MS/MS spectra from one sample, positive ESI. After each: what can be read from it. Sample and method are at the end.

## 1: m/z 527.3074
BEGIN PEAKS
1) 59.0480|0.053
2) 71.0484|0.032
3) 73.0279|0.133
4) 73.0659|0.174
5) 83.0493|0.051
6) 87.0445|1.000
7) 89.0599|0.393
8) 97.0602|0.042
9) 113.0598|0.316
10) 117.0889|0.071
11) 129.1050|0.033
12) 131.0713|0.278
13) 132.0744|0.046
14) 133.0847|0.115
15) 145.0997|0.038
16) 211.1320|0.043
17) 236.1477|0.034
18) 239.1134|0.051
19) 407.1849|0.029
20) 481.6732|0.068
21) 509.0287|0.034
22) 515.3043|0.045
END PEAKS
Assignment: Tentative composition C24H47O12+. Estimated probability 0.76. tR 9.2 min.
Peak formulas, by exact mass: 239.1134: C9H19O7+; 131.0713: C6H11O3+; 113.0598: C6H9O2+; 89.0599: C4H9O2+; 87.0445: C4H7O2+; 83.0493: C5H7O+; 73.0659: C4H9O+; 73.0279: C3H5O2+

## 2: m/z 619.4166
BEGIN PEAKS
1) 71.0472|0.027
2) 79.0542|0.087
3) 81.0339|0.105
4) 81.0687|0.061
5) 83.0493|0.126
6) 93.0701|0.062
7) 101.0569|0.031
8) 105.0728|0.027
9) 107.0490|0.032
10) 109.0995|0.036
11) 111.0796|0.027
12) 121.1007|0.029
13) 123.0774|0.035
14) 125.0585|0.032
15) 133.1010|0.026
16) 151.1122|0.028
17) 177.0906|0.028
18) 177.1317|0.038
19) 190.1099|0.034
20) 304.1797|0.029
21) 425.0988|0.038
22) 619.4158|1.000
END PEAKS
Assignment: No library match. No formula scored well. tR 9.3 min.

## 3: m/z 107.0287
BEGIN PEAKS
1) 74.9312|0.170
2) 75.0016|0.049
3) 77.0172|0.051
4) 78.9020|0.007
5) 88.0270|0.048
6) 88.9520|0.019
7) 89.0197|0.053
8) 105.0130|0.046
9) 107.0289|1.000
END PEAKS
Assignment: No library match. No formula scored well. Precursor loses CH2O to 77.0172, CH4O to 75.0016. tR 9.3 min.

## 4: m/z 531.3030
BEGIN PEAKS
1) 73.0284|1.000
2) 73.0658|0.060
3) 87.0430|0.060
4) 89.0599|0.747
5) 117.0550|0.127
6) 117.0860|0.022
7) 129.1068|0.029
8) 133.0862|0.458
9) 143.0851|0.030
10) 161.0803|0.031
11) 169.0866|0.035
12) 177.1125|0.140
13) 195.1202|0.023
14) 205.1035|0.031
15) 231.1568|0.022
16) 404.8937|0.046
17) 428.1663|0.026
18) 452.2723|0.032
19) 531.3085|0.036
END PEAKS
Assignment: Tentative composition C23H47O13+. Estimated probability 0.70. tR 9.4 min.
Possible structures for C23H46O13 [M+H]+ (probability): O=C(O)CCOCCOCCOCCOCCOCCOCCOCCOCCOCCOCCO: 11%; O=COCCOCCOCCOCCOCCOCCOCCOCCOCCOCCOCCO (in silico): 7%; COC(=O)COCCOCCOCCOCCOCCOCCOCCOCCOCCOCCO: 6%; none of these: 76%
Peak formulas, by exact mass: 531.3085: C23H47O13+ (precursor); 177.1125: C8H17O4+; 133.0862: C6H13O3+; 117.0550: C5H9O3+; 89.0599: C4H9O2+; 73.0658: C4H9O+; 73.0284: C3H5O2+

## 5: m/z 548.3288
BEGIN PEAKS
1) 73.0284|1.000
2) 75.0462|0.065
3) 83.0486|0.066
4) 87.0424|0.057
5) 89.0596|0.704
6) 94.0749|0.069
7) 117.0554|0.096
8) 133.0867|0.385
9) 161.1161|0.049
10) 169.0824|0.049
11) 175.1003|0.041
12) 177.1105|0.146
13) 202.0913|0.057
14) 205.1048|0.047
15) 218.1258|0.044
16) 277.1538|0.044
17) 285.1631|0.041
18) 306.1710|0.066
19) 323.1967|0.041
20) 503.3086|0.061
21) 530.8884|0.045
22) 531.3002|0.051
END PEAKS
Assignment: C23H50NO13+; most likely C23H46O13 as [M+NH4]+. No structure assigned. Estimated probability 0.85. tR 9.4 min.
Possible structures for C23H46O13 [M+NH4]+ (probability): O=COCCOCCOCCOCCOCCOCCOCCOCCOCCOCCOCCO (in silico): 20%; none of these: 80%
Peak formulas, by exact mass: 531.3002: C23H47O13+ loss of NH3; 503.3086: C22H47O12+ loss of CH3NO; 285.1631: C22H21+; 133.0867: C6H13O3+; 117.0554: C5H9O3+; 89.0596: C4H9O2+; 83.0486: C5H7O+; 73.0284: C3H5O2+

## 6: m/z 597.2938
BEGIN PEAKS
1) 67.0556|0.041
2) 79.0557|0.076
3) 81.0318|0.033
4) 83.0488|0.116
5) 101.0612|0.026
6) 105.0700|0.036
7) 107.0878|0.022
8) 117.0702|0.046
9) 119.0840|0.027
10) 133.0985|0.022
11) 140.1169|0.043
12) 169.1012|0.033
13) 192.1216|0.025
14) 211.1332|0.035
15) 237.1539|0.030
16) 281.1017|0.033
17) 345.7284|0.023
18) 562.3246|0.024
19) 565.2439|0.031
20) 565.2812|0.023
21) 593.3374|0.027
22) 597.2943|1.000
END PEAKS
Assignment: Tentative composition C30H45O12+. tR 9.4 min.

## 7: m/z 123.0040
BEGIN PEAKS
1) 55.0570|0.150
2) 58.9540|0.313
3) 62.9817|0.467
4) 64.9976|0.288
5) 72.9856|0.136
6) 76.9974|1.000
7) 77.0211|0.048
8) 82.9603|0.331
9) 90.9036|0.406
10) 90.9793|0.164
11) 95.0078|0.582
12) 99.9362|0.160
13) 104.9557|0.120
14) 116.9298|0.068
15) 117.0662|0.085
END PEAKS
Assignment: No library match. No formula scored well. Precursor loses CO to 95.0078, CH2O2 to 76.9974, C2H4O2 to 62.9817. tR 9.4 min.

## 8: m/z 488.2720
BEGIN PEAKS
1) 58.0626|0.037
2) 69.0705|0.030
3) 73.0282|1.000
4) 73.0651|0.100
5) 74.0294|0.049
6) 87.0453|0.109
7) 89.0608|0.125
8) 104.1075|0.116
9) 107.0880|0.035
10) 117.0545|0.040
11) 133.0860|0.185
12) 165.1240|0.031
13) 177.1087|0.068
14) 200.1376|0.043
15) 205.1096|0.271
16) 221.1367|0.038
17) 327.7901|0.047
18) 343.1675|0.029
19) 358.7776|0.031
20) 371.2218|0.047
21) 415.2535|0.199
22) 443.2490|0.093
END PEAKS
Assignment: Tentative composition C20H42NO12+. Estimated probability 0.78. tR 9.4 min.
Peak formulas, by exact mass: 443.2490: C19H39O11+ loss of CH3NO; 415.2535: C18H39O10+ loss of C2H3NO2; 205.1096: C12H15NO2+•; 133.0860: C6H13O3+; 117.0545: C5H9O3+; 89.0608: C4H9O2+; 73.0651: C4H9O+; 73.0282: C3H5O2+

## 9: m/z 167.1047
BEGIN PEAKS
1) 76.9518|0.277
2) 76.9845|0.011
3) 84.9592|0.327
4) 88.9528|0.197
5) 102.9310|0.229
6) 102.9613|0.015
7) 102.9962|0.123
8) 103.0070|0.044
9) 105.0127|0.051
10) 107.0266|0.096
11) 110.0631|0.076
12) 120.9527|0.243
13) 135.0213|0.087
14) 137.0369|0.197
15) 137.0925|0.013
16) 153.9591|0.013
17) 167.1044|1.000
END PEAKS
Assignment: Composition C8H16NaO2+; not identified further. This ion alone may not settle the call. Much of the strong signal is not assigned to this ion. tR 9.4 min.

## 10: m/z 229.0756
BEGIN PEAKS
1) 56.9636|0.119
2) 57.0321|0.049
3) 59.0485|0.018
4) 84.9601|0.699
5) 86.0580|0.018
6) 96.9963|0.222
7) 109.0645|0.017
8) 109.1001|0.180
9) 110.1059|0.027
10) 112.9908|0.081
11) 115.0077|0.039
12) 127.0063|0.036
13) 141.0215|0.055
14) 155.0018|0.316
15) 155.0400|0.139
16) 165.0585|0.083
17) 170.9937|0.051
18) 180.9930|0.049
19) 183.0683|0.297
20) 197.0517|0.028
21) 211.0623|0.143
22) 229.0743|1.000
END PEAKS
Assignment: Probably not a sample metabolite as such: calcium adduct ion, CaC9H17O4+. Estimated probability 0.60. tR 9.5 min.

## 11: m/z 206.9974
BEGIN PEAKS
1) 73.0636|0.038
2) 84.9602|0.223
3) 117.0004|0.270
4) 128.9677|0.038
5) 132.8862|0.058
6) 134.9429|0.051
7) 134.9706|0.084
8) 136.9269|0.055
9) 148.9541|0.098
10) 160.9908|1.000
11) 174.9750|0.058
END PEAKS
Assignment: Probably not a sample metabolite as such: calcium adduct ion, CaC8H7O4+. Estimated probability 0.54. tR 9.6 min.

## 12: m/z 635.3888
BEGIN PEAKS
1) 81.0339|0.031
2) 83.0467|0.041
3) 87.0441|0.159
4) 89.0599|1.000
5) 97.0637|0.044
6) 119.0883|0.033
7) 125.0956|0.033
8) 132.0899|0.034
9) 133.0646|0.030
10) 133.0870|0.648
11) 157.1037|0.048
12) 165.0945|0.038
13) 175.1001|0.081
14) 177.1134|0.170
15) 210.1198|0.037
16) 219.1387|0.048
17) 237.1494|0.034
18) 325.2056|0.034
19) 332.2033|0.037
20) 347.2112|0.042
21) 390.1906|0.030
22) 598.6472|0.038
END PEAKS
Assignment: Likely HO-PEG14-OH, OCCOCCOCCOCCOCCOCCOCCOCCOCCOCCOCCOCCOCCOCCO (C28H58O15, [M+H]+). Likely class: Organooxygen compounds. Estimated probability 0.78. tR 9.6 min.
Possible structures for C28H58O15 [M+H]+ (probability): HO-PEG14-OH, OCCOCCOCCOCCOCCOCCOCCOCCOCCOCCOCCOCCOCCOCCO: 78%; none of these: 22%
Peak formulas, by exact mass: 219.1387: C14H19O2+; 177.1134: C8H17O4+ from *CCOCCOCCOCCO; 133.0870: C6H13O3+ from *CCOCCOCCO; 89.0599: C4H9O2+ from *CCOCCO; 87.0441: C4H7O2+

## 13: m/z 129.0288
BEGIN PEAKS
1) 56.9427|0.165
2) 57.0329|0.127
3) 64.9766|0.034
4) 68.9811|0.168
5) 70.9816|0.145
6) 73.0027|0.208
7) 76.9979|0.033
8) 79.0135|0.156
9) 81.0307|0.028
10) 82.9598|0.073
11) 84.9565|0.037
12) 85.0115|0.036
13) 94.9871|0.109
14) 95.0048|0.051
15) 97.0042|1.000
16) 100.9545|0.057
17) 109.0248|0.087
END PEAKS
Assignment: Likely inorganic or metal-containing ion. A better scan would help confirm this. Estimated probability 0.75. tR 9.7 min.

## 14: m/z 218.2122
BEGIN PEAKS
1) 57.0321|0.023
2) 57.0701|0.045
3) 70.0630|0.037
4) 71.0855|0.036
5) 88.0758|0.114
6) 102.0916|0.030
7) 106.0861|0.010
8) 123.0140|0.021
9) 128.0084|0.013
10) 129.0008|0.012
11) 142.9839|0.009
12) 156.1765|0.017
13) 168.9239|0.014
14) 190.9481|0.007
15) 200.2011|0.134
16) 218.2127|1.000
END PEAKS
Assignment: Tentatively 2-[2-hydroxyethyl(octyl)amino]ethanol, CCCCCCCCN(CCO)CCO (C12H27NO2, [M+H]+). Estimated probability 0.56. tR 9.8 min.
Possible structures (probability): 2-[2-hydroxyethyl(octyl)amino]ethanol, CCCCCCCCN(CCO)CCO as [M+H]+: 56%; Dodecanoic acid, CCCCCCCCCCCC(=O)O as [M+NH4]+: 7%; none of these: 37%
Peak formulas, by exact mass: 218.2127: C12H28NO2+ (precursor); 200.2011: C12H26NO+ loss of H2O; 106.0861: C4H12NO2+; 102.0916: C5H12NO+; 88.0758: C4H10NO+; 71.0855: C5H11+; 57.0701: C4H9+

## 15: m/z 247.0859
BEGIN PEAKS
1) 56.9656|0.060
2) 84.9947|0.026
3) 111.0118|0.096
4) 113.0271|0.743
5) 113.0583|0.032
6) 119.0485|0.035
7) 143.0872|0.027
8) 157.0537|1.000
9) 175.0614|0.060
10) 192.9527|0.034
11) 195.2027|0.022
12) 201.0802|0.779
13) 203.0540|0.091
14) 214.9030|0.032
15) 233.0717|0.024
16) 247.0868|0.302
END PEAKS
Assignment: Probably not a sample metabolite as such: calcium adduct ion, CaC9H19O5+. Estimated probability 0.79. tR 9.9 min.

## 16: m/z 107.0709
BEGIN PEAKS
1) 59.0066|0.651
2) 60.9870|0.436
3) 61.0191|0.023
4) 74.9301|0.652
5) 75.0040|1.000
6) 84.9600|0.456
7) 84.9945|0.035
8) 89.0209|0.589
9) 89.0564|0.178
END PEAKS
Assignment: Tentative composition C4H11O3+. Much of the strong signal is not assigned to this ion. tR 9.9 min.

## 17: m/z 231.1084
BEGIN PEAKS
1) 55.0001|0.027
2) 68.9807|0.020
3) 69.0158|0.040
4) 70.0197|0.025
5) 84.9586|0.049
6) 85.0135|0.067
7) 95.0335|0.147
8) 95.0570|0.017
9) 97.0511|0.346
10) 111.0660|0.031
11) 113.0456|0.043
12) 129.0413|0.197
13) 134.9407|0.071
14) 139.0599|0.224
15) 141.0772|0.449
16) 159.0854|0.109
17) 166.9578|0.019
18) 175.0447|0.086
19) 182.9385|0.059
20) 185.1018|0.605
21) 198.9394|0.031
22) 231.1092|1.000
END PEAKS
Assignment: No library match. No formula scored well. Precursor loses CH2O2 to 185.1018, C4H8 to 175.0447. tR 9.9 min.

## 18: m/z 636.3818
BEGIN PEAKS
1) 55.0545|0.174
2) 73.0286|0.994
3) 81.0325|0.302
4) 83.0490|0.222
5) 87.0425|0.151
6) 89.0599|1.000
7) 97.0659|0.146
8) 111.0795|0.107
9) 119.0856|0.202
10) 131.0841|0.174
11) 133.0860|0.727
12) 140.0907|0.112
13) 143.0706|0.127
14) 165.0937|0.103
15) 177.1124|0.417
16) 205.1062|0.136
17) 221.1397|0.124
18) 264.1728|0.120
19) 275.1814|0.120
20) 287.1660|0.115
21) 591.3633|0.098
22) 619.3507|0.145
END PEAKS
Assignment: Tentatively O=C(O)CCOCCOCCOCCOCCOCCOCCOCCOCCOCCOCCOCCOCCO (C27H54O15, [M+NH4]+). Estimated probability 0.68. tR 9.9 min.
Possible structures for C27H54O15 [M+NH4]+ (probability): O=C(O)CCOCCOCCOCCOCCOCCOCCOCCOCCOCCOCCOCCOCCO: 68%; none of these: 32%
Peak formulas, by exact mass: 591.3633: C26H55O14+ loss of CH3NO; 287.1660: C18H23O3+; 275.1814: C21H23+; 264.1728: C16H24O3+•; 221.1397: C10H21O5+; 177.1124: C8H17O4+; 143.0706: C7H11O3+; 133.0860: C6H13O3+; 119.0856: C9H11+; 97.0659: C6H9O+; 89.0599: C4H9O2+; 83.0490: C5H7O+; 73.0286: C3H5O2+; 55.0545: C4H7+

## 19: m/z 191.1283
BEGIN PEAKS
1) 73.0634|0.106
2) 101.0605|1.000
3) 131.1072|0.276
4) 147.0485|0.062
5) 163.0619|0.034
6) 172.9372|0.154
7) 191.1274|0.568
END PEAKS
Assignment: C9H19O4+; most likely C9H18O4 as [M+H]+. No structure assigned. Estimated probability 0.73. tR 10.0 min.
Possible structures for C9H18O4 [M+H]+ (probability): 1-(1-methoxypropan-2-yloxy)propan-2-yl acetate, COCC(C)OCC(C)OC(C)=O: 43%; 2-(2-methoxypropoxy)propyl acetate, COC(C)COC(C)COC(C)=O: 6%; none of these: 51%
Peak formulas, by exact mass: 191.1274: C9H19O4+ (precursor); 131.1072: C7H15O2+ loss of C2H4O2; 101.0605: C5H9O2+ loss of C4H10O2

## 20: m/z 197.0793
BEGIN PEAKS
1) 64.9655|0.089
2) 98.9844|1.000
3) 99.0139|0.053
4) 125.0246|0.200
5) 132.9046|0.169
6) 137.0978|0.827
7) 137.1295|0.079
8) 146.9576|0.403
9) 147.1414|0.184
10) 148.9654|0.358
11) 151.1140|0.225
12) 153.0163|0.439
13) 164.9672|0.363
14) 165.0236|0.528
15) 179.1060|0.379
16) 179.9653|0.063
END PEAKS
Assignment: Tentative composition C8H14NaO4+. This ion alone may not settle the call. Much of the strong signal is not assigned to this ion. tR 10.0 min.

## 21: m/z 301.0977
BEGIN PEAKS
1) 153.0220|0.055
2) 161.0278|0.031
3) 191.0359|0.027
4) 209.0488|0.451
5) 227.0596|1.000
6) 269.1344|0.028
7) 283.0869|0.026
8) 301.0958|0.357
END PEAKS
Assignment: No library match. Candidate ion formulas, none certain: C11H17N4O4S+ 0.31. tR 10.0 min.

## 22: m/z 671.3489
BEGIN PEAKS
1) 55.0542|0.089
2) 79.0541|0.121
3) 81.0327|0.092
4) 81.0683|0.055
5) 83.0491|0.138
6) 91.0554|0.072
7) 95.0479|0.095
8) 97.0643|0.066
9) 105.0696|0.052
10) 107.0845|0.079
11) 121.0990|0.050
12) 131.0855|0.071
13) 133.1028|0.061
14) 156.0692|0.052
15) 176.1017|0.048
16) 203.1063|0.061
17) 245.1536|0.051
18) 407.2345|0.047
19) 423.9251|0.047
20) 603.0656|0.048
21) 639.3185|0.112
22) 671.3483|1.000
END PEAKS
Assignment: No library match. No formula scored well. Precursor loses CH4O to 639.3185. tR 10.1 min.

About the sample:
Source: Mus musculus
Instrument: 6545 Q-TOF LC/MS
Study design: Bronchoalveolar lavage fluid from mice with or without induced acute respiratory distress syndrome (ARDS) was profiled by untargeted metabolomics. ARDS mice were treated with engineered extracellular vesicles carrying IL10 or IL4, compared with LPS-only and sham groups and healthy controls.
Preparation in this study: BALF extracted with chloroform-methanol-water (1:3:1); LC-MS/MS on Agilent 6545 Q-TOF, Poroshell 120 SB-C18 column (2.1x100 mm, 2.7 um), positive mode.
Sample: treatment: sham (no EV treatment); extract: chloroform-methanol-water (1:3:1); health: ARDS model; material: bronchoalveolar lavage fluid; latitude and longitude as deposited: 40.00 N, 83.02 W
Dataset: Metadata upload MSV000089900 -GNPS - Untargeted metabolomics of mice BALF (treatment of ARDS with engineered EVs) (POSITIVE mode)
Accession: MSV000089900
